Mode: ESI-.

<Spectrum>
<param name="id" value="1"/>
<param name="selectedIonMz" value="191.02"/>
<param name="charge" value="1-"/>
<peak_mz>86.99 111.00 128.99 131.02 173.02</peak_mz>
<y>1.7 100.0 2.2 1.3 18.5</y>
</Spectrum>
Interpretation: Tentative composition C6H7O7-. This scan alone may not settle the call. RT 9.6 min. CE 35.

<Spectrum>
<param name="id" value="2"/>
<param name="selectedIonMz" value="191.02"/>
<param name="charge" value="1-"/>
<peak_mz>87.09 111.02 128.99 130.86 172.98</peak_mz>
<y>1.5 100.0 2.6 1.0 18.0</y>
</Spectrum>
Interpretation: Tentative composition C6H7O7-. This scan alone may not settle the call. RT 9.5 min. CE 35.

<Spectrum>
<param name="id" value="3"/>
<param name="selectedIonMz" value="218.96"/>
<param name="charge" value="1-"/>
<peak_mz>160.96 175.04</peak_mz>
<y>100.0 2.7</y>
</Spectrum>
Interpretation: Composition C8H5Cl2O3-; not identified further. RT 9.4 min. CE 35.

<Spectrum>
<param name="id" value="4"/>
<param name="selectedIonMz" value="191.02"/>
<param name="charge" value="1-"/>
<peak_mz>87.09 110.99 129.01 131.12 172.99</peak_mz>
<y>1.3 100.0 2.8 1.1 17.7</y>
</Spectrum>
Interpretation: [M-H]- of C6H8O7; a weak lead is Citric acid, O=C(O)CC(O)(CC(=O)O)C(=O)O or something close to it. This scan alone may not settle the call. (p = 0.58). RT 9.3 min. CE 35.
Candidates for C6H8O7 [M-H]-, with the chance of each: Citric acid, O=C(O)CC(O)(CC(=O)O)C(=O)O: 0.26; Isocitric acid, O=C(O)CC(C(=O)O)C(O)C(=O)O: 0.06; none of these: 0.68

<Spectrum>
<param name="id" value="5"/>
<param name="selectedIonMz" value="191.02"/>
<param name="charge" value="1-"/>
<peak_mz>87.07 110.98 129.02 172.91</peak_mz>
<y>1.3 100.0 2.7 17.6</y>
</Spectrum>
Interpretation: Likely inorganic or metal-containing ion. (p = 0.65). RT 9.5 min. CE 35.

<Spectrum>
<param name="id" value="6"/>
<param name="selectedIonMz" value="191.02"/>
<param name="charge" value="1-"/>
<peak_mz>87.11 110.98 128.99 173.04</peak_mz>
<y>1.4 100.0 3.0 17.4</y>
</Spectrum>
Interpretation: Tentative composition C6H7O7-. This scan alone may not settle the call. RT 9.3 min. CE 35.

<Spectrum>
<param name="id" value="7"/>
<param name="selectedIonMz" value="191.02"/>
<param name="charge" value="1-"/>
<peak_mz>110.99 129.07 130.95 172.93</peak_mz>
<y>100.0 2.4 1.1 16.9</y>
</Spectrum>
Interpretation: Tentative composition C6H7O7-. (p = 0.63). RT 9.1 min. CE 35.
Candidates for C6H8O7 [M-H]-, with the chance of each: Citric acid, O=C(O)CC(O)(CC(=O)O)C(=O)O: 0.13; none of these: 0.87

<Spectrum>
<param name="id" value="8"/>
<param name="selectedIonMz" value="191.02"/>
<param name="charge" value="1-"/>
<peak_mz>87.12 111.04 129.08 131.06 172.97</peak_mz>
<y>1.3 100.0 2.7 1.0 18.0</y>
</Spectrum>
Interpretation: Tentative composition C6H7O7-. This scan alone may not settle the call. RT 9.4 min. CE 35.

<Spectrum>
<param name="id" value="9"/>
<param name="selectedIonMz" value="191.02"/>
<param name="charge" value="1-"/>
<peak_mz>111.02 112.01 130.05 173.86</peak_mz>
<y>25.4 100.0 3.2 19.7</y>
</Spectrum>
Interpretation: Tentative composition C6H7O7-. This scan alone may not settle the call. RT 9.1 min. CE 35.

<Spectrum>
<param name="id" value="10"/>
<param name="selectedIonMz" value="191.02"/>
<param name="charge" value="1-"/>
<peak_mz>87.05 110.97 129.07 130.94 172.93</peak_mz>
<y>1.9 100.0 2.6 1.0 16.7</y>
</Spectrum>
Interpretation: Composition C6H7O7-; not identified further. This scan alone may not settle the call. RT 9.5 min. CE 35.

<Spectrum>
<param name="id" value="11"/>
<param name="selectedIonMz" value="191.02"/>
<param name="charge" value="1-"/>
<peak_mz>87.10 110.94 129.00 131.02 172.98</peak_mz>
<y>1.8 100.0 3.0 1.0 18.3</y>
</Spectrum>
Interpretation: Likely inorganic or metal-containing ion. (p = 0.65). RT 9.6 min. CE 35.

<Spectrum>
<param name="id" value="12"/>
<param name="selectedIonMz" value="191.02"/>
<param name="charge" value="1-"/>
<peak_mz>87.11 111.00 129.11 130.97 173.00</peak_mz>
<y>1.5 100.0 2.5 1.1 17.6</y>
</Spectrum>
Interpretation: Tentative composition C6H7O7-. This scan alone may not settle the call. RT 9.1 min. CE 35.

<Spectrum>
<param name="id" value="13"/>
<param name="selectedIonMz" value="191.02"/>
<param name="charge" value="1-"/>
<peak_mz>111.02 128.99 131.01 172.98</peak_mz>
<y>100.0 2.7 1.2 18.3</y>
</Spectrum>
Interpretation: Composition C6H7O7-; not identified further. This scan alone may not settle the call. RT 9.4 min. CE 35.

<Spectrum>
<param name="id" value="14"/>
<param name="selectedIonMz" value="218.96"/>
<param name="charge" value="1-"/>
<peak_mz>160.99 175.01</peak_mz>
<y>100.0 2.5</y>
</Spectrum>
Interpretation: Likely inorganic or metal-containing ion. This scan alone may not settle the call. (p = 0.78). RT 9.5 min. CE 35.

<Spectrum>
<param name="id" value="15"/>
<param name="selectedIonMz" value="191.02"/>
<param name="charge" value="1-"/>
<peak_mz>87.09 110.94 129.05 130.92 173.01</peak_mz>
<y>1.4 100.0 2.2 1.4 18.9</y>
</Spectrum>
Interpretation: Tentative composition C6H7O7-. This scan alone may not settle the call. RT 9.2 min. CE 35.

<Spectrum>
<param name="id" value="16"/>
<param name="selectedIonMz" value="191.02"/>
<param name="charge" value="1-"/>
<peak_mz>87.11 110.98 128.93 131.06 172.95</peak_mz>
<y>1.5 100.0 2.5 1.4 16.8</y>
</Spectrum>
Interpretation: Likely inorganic or metal-containing ion. (p = 0.80). RT 9.3 min. CE 35.

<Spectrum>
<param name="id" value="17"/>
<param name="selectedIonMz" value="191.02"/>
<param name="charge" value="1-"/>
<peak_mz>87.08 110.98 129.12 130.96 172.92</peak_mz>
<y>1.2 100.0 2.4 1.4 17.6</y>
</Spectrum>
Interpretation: Likely inorganic or metal-containing ion. (p = 0.65). RT 9.4 min. CE 35.

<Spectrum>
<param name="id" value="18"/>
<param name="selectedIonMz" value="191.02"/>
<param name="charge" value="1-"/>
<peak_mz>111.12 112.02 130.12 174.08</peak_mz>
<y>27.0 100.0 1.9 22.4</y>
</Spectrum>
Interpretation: Tentative composition C6H7O7-. This scan alone may not settle the call. RT 9.1 min. CE 35.

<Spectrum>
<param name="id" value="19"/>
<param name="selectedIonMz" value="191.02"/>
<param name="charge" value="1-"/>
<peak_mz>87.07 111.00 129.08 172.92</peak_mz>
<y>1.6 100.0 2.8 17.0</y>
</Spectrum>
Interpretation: Tentative composition C6H7O7-. This scan alone may not settle the call. RT 9.4 min. CE 35.

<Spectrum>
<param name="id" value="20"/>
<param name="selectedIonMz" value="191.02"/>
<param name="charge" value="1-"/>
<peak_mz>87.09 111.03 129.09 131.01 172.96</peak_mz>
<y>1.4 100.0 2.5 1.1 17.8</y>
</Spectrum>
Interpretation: Tentative composition C6H7O7-. RT 9.1 min. CE 35.

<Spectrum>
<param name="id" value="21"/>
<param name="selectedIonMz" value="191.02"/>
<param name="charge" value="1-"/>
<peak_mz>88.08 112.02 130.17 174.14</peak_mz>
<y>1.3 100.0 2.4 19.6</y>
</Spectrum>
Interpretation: Tentative composition C6H7O7-. This scan alone may not settle the call. (p = 0.88). RT 9.2 min. CE 35.
Candidates for C6H8O7 [M-H]-, with the chance of each: Citric acid, O=C(O)CC(O)(CC(=O)O)C(=O)O: 0.26; Glucaro-1,4-lactone, O=C1OC(C(O)C(=O)O)C(O)C1O: 0.04; none of these: 0.70

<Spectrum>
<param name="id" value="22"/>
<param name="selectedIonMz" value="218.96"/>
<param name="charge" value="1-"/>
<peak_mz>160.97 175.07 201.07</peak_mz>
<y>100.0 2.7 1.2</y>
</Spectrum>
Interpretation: Composition C8H5Cl2O3-; not identified further. This scan alone may not settle the call. RT 9.5 min. CE 35.

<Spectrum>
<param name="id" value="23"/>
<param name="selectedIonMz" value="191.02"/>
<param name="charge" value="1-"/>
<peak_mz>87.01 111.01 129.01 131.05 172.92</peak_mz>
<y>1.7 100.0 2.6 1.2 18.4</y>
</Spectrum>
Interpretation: Tentative composition C6H7O7-. RT 9.2 min. CE 35.

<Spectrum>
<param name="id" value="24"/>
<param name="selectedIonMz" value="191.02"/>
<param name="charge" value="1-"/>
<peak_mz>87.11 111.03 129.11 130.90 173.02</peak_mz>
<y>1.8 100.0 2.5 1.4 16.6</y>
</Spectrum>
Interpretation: Tentative composition C6H7O7-. This scan alone may not settle the call. RT 9.2 min. CE 35.

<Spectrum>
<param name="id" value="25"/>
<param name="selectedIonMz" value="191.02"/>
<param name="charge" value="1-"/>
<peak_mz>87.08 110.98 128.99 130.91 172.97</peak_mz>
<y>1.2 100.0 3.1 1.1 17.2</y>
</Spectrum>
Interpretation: Likely inorganic or metal-containing ion. (p = 0.80). RT 9.3 min. CE 35.

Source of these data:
Listed for the study as a whole: Jatropha curcas, blank sample
Mass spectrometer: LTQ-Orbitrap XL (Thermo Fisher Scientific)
Sample: organism: Jatropha curcas; dev stage: stage 4; isolate: KDRI2022_SE15_JC0004
Study: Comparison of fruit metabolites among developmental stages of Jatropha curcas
